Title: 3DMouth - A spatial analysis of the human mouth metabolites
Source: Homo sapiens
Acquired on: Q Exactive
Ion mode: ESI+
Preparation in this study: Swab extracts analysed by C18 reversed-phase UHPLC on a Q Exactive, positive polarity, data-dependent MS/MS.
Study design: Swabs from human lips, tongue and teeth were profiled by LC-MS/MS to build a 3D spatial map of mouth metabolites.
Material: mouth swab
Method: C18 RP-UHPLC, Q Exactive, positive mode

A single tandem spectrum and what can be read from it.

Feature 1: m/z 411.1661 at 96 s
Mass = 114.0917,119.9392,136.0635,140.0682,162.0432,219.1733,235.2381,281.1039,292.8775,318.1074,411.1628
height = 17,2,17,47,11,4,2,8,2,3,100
label = C6H12NO+,-,-,-,-,-,-,-,-,-,C16H23N6O7+ (precursor)
Identity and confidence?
Best ion formula, uncertain: C16H23N6O7+. A better scan would help confirm this. Confidence 0.67.
